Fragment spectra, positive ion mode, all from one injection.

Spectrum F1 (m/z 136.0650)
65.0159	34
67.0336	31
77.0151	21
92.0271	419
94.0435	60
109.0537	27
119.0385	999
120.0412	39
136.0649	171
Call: Candidate ion formulas, none certain: C4H11ClN3+ (71% of fragment height). Mass differences fit NH3 to 119.0385. It comes off at 48 s.

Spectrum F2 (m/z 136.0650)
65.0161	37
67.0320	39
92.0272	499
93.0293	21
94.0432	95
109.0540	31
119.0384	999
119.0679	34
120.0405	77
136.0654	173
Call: Candidate ion formulas, none certain: C4H11ClN3+ (73% of fragment height). Mass differences fit NH3 to 119.0384. It comes off at 42 s.

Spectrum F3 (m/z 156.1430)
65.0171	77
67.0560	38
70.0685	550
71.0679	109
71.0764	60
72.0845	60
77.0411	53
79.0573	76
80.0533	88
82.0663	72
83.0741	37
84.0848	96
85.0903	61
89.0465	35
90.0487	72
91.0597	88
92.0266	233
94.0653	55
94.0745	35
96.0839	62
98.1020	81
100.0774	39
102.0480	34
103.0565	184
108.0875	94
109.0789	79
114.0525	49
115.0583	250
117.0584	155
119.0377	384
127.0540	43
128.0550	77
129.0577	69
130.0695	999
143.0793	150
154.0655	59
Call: Unknown. It comes off at 47 s.

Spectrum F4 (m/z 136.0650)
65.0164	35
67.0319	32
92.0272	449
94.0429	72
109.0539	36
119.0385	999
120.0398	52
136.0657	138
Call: Candidate ion formulas, none certain: C4H11ClN3+ (79% of fragment height). Mass differences fit NH3 to 119.0385. It comes off at 49 s.

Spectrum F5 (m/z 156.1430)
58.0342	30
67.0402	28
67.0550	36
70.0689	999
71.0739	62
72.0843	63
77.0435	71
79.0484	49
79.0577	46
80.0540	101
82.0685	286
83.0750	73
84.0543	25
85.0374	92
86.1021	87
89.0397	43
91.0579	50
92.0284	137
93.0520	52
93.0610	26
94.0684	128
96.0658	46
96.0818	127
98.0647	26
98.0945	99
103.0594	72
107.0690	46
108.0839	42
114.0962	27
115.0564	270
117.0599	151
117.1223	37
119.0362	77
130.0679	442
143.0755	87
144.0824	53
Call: No annotation. It comes off at 48 s.

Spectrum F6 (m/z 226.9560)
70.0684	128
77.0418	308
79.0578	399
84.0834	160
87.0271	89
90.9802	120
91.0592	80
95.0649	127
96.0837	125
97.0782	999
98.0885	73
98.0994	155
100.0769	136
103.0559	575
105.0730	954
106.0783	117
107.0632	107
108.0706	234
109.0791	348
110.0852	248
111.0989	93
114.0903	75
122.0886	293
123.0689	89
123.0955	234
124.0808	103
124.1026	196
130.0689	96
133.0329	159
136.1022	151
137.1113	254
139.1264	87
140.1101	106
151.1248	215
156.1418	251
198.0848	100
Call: Unknown. It comes off at 39 s.

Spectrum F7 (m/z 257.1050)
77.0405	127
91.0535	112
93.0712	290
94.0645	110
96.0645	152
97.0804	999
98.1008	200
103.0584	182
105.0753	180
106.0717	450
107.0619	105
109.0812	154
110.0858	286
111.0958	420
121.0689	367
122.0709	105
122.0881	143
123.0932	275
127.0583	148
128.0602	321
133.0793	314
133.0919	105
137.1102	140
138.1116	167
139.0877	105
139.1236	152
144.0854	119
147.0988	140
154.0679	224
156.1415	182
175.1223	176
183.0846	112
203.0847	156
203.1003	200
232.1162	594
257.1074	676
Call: Mass differences fit C5H7NO3 to 128.0602, C6H12O6 to 77.0405. Small ions: 139.1236 C8H15N2+, 139.0877 C7H11N2O+, 123.0932 C7H11N2+, 93.0712 C7H9+. It comes off at 42 s.

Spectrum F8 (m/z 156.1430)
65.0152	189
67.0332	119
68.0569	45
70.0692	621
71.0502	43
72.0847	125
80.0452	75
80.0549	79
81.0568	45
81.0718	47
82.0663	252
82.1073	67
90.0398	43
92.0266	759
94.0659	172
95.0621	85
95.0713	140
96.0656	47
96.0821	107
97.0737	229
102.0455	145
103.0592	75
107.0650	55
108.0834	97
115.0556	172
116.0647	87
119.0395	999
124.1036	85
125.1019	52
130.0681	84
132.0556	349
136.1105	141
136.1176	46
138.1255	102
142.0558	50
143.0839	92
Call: Unknown. It comes off at 42 s.

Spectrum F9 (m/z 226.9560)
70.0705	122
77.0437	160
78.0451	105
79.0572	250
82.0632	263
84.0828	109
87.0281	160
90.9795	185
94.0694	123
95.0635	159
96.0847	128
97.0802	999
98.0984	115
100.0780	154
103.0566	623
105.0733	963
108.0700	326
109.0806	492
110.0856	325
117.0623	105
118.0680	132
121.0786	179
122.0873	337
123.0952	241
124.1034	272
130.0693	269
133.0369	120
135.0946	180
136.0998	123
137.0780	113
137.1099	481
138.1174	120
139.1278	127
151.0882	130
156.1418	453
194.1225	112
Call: Unassigned. It comes off at 40 s.

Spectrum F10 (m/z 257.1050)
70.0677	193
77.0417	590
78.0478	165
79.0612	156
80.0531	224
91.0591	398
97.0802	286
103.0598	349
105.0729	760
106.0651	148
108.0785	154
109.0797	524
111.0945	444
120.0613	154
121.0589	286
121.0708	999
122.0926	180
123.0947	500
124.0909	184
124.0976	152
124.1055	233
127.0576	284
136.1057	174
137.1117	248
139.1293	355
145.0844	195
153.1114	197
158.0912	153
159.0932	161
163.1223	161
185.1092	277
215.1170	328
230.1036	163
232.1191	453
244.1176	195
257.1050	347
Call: Small ions: 159.0932 C10H11N2+, 106.0651 C7H8N+. Possible markers: 159.0932 (tryptophan immonium). It comes off at 41 s.

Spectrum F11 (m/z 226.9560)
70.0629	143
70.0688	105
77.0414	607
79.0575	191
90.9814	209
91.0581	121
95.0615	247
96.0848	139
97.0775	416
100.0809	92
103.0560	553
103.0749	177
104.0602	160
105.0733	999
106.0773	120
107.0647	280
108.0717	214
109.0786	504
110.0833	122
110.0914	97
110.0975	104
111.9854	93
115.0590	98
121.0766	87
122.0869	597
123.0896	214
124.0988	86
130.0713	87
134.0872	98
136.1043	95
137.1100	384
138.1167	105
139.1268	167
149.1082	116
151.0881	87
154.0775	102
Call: Unassigned. It comes off at 38 s.

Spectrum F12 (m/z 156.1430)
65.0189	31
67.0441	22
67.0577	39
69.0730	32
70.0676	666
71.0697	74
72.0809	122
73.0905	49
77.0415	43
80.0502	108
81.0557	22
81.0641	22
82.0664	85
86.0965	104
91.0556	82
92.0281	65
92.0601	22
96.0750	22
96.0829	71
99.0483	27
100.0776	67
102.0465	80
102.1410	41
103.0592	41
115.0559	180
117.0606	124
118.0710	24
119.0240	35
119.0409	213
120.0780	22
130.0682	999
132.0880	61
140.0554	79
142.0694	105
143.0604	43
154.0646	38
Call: Not annotated. It comes off at 47 s.

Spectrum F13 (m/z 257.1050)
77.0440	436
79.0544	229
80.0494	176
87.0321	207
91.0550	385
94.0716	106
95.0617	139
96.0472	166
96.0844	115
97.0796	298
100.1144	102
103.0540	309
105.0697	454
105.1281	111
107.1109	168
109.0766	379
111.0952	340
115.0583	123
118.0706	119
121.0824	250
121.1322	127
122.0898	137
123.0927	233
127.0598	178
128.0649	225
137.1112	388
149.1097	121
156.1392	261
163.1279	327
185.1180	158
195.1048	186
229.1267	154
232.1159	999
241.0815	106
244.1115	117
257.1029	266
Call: Small ions: 123.0927 C7H11N2+, 109.0766 C6H9N2+, 95.0617 C5H7N2+, 91.0550 C7H7+, 80.0494 C5H6N+, 79.0544 C6H7+. Possible markers: 91.0550 (benzyl or tropylium). It comes off at 41 s.

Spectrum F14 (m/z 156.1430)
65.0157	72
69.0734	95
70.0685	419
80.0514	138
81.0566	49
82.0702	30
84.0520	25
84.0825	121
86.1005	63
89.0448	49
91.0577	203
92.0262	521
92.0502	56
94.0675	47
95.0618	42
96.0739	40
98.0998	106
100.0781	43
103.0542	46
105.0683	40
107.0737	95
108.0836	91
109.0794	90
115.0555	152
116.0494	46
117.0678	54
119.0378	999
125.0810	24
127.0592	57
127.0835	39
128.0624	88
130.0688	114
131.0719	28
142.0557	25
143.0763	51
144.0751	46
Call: Unknown. It comes off at 42 s.

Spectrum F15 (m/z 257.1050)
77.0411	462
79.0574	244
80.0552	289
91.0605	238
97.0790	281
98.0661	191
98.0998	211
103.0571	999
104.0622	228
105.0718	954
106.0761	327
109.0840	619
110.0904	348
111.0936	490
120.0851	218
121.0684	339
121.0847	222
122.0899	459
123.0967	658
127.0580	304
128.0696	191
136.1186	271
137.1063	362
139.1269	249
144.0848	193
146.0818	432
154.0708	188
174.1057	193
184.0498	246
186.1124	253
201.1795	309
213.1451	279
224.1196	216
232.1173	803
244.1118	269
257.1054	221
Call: Mass differences fit C6H12O6 to 77.0411. It comes off at 40 s.

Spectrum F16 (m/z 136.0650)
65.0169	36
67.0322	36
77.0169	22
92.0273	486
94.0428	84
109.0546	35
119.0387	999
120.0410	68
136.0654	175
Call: Candidate ion formulas, none certain: C4H11ClN3+ (54% of fragment height). Mass differences fit NH3 to 119.0387. It comes off at 41 s.

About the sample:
Source: Bacillus velezensis
Instrument: Xevo G2 Q-Tof
Preparation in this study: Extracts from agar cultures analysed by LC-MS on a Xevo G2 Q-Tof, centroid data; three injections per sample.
Medium: LB
Treatment: monoculture (no co-culture partner)
Data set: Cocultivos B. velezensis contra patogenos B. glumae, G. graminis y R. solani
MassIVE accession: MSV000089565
